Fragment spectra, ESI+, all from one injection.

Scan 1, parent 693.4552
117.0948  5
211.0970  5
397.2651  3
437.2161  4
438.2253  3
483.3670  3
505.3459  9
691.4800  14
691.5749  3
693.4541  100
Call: The ion is C37H66NaO10+. A better scan would help confirm this. RT 8.1 min.

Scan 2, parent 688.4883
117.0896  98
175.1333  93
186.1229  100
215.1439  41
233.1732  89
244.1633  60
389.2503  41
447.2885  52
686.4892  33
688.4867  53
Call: Not annotated. RT 8.0 min.

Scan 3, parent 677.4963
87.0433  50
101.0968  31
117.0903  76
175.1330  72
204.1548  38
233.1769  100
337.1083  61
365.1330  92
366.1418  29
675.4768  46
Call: Tentative composition C40H69O8+. A better scan would help confirm this. RT 8.1 min.

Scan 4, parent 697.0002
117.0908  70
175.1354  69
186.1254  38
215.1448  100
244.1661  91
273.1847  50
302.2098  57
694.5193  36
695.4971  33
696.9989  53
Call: Low-mass fragments fit 117.0908 C6H13O2+. RT 8.0 min.

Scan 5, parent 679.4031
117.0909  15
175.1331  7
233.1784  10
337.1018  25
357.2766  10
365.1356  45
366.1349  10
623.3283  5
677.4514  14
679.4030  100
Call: Tentative composition C37H59O11+. A better scan would help confirm this. RT 8.0 min.

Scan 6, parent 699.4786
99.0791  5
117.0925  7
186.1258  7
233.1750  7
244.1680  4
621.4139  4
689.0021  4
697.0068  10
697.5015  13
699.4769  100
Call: Tentative composition C40H68NaO8+. Another ion of the same compound would help confirm this. RT 8.0 min.

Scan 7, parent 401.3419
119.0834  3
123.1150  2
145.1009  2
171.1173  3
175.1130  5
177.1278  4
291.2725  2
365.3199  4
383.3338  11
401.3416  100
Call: The ion is C27H45O2+. RT 8.1 min.

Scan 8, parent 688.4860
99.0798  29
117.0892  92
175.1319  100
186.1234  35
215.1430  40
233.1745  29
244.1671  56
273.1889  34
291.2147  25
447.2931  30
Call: Low-mass fragments fit 99.0798 C6H11O+. RT 8.0 min.

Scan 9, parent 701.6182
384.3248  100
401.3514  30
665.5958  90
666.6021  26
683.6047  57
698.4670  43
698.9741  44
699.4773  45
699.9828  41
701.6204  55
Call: Tentative composition C44H81N2O4+. Estimated probability 0.64. RT 8.2 min.
Peak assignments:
  701.6204: C44H81N2O4+ (precursor)
  683.6047: C44H79N2O3+
  665.5958: C44H77N2O2+
  401.3514: C26H45N2O+
  384.3248: C26H42NO+
Candidates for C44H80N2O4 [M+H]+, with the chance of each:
  CCCCCCC(O)CCCCCCCCCCC(=O)NCc1cccc(CNC(=O)CCCCCCCCCCC(O)CCCCCC)c1, p=0.30
  CCCCCCC(O)CCCCCCCCCCC(=O)NCc1ccc(CNC(=O)CCCCCCCCCCC(O)CCCCCC)cc1, p=0.04
  other, p=0.66

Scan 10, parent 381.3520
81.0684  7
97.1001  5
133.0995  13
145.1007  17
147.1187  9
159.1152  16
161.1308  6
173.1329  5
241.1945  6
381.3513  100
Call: Tentative composition C28H45+. A better scan would help confirm this. RT 8.1 min.

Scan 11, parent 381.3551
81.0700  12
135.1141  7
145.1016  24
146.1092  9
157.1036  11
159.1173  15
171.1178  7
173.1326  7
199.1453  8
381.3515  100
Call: Low-mass fragments fit 81.0700 C6H9+. RT 8.1 min.

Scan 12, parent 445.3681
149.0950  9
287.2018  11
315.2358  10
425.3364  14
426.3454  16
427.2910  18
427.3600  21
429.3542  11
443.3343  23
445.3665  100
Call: Tentative composition C29H49O3+. A better scan would help confirm this. RT 7.9 min.

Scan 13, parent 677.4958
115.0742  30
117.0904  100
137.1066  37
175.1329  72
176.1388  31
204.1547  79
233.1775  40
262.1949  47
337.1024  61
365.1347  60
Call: Tentative composition C40H69O8+. A better scan would help confirm this. RT 8.1 min.

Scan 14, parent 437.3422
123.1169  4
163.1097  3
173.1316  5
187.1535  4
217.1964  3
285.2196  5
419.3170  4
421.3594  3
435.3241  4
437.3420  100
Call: Tentative composition C30H45O2+. A better scan would help confirm this. RT 8.0 min.

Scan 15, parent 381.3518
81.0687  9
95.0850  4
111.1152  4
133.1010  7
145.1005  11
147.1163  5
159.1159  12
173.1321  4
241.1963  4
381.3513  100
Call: C28H45+; most likely C28H48O2 as [M+H-2H2O]+. No structure assigned. Class: Steroids and steroid derivatives. Estimated probability 0.81. RT 8.1 min.
Peak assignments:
  381.3513: C28H45+ (precursor)
  173.1321: C13H17+
  159.1159: C12H15+
  147.1163: C11H15+
  145.1005: C11H13+
  133.1010: C10H13+
  95.0850: C7H11+
  81.0687: C6H9+
Candidates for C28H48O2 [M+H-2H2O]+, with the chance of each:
  CC(C)C(C)CCC(C)C1CCC2C3C(O)C=C4CC(O)CCC4(C)C3CCC12C, p=0.10
  other, p=0.90

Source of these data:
Organism: Homo sapiens
Instrument: maXis
Study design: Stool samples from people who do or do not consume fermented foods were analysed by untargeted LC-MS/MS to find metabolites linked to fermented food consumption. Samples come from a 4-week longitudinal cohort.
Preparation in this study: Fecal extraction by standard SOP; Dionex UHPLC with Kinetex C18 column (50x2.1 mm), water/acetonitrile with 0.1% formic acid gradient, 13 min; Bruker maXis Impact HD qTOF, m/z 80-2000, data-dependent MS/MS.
Sample metadata: material: feces
Title: Danone fermentation study
Repository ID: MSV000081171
